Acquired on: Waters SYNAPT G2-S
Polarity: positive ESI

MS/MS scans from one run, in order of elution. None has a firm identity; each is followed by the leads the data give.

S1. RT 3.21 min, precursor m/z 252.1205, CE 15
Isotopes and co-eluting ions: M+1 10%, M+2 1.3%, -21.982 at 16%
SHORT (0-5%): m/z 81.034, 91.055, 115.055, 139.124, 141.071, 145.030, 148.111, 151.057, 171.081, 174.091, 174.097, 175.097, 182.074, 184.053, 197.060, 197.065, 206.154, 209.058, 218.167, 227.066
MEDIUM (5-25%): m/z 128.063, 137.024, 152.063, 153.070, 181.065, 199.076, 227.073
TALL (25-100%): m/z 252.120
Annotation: No formula scored well. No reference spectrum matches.

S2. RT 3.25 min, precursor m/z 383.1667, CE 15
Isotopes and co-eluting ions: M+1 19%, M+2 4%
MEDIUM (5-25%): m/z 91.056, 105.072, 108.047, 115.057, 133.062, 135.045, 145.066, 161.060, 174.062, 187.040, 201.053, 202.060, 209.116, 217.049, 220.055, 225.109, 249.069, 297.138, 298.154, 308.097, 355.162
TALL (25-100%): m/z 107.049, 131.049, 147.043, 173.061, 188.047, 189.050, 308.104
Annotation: No formula scored well. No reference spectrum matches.

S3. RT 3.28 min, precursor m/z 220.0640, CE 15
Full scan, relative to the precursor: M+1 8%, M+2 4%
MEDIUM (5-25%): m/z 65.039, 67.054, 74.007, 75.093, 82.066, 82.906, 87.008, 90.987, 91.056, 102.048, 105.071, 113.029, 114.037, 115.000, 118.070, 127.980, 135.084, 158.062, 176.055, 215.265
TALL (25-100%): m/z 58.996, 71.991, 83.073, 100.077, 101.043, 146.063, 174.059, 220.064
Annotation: Precursor loses CH2O2 to 174.059, C6H10O4 to 74.007. Tentative composition C8H14NO4S+.

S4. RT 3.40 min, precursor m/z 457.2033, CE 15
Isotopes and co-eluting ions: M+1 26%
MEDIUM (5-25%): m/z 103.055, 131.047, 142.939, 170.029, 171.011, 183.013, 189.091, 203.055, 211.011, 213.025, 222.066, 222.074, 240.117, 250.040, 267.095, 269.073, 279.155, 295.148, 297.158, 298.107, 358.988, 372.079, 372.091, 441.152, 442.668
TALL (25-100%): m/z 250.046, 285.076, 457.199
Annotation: No formula scored well. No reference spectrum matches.

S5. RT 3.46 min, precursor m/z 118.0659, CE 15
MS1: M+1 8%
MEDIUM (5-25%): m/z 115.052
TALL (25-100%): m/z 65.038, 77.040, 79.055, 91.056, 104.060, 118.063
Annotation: Precursor loses HCN to 91.056. No formula scored well. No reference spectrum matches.

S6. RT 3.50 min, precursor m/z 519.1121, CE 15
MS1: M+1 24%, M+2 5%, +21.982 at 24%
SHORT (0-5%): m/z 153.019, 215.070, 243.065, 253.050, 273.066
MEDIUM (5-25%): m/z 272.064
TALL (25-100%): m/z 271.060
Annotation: [M+H]+ of C24H22O13; probably O=C(O)CC(=O)OCC1OC(Oc2cc(O)c3c(=O)cc(-c4ccc(O)cc4)oc3c2)C(O)C(O)C1O or a near isomer.

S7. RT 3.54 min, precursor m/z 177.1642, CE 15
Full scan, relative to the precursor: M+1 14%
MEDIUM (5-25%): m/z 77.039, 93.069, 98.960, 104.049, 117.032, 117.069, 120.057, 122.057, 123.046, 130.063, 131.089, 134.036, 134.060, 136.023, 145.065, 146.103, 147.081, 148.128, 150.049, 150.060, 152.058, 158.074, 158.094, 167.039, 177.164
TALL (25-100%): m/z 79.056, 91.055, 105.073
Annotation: The ion is C13H21+. This scan alone may not settle the call. Some main peaks are unassigned, so the spectrum may be mixed.

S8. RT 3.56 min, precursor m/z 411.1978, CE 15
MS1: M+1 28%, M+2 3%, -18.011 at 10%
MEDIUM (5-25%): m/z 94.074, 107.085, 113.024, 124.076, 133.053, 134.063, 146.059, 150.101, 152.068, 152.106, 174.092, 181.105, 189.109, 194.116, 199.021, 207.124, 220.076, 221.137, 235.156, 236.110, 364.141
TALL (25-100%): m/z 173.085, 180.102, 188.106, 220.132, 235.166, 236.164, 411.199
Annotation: Precursor loses C6H8O6 to 235.166. Likely formula C19H32O8 ([M+Na]+, ion C19H32NaO8+). This scan alone may not settle the call.

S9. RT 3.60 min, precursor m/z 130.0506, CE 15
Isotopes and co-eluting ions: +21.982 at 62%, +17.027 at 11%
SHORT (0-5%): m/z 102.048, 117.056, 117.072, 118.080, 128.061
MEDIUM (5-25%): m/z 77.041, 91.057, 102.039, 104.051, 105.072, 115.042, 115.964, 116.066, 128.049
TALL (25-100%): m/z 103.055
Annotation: No formula scored well. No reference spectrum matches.

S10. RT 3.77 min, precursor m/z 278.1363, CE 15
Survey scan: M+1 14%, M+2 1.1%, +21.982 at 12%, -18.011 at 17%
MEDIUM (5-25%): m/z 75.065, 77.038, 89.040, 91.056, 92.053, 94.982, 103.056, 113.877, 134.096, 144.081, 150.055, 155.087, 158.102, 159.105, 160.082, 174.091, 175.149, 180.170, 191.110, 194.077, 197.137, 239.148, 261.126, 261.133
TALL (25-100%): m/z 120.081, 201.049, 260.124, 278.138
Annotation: No formula scored well. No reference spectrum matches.

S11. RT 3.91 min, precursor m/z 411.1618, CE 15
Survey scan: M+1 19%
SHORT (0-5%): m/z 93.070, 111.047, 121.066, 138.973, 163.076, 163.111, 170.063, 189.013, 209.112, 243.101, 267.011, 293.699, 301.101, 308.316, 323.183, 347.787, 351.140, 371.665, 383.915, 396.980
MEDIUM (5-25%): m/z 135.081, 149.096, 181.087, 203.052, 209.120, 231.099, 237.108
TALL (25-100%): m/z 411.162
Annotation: Precursor loses C6H12O6 to 231.099. Tentative composition C18H28NaO9+.

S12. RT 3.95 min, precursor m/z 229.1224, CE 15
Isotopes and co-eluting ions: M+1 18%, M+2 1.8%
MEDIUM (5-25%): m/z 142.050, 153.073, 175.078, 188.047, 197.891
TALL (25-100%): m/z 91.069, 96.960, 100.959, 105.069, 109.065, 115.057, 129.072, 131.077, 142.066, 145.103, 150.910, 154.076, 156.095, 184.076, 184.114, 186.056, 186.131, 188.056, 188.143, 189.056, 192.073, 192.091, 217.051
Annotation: No formula scored well. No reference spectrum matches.

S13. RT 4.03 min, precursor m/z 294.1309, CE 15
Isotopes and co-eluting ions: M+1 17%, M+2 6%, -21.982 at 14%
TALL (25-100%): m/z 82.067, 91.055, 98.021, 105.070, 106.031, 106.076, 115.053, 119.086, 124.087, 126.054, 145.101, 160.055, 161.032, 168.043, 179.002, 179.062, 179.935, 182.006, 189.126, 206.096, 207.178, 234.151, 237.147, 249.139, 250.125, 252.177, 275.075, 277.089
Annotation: Tentative composition C13H21NNaO5+. This ion alone may not settle the call. Some main peaks are unassigned, so the spectrum may be mixed.

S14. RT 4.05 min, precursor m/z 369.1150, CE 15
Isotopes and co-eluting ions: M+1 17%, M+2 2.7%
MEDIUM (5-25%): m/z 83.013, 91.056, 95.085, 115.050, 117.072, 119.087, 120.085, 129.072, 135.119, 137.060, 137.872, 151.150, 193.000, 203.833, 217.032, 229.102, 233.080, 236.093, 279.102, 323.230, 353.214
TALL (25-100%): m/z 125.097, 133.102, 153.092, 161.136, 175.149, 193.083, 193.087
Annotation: Precursor loses C6H8O6 to 193.083. Tentative composition C15H22NaO9+.

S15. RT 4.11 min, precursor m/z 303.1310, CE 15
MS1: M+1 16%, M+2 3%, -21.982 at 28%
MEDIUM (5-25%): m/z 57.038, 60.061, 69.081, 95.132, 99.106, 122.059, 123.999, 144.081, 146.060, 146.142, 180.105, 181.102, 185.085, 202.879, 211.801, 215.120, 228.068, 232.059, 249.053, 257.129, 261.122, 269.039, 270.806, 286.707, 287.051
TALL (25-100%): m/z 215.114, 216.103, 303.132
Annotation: Precursor loses C2H2O to 261.122, CH2O2 to 257.129. No formula scored well. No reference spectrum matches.

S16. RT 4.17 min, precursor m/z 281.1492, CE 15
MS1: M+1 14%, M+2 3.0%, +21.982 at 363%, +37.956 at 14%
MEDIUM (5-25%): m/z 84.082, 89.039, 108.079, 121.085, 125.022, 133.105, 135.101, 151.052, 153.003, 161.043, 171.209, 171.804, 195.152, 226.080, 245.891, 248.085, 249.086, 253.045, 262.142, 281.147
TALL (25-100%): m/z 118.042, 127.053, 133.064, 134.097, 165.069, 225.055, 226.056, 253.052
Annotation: No formula scored well. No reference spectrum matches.

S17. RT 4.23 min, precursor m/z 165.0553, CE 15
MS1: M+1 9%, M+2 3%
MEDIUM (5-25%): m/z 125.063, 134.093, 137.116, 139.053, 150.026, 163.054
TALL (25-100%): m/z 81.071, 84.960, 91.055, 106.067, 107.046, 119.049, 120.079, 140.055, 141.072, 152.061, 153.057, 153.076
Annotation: Precursor loses C2H2O3 to 91.055. No formula scored well. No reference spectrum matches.

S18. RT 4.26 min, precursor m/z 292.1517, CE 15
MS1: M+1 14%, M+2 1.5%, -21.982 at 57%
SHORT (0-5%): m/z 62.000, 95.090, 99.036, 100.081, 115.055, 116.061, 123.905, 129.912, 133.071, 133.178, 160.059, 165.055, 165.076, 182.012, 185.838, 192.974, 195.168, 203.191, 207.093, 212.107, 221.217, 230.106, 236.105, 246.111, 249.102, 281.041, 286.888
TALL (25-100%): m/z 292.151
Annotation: Precursor loses C2H6O to 246.111. The ion is C14H23NNaO4+. This ion alone may not settle the call.

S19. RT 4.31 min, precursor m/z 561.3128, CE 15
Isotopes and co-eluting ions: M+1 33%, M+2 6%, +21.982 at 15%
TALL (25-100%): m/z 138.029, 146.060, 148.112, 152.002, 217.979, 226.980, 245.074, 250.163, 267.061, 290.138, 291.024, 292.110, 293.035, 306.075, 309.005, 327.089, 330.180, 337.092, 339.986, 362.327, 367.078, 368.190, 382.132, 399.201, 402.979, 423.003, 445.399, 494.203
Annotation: Tentative composition C28H46N2NaO8+. This ion alone may not settle the call.
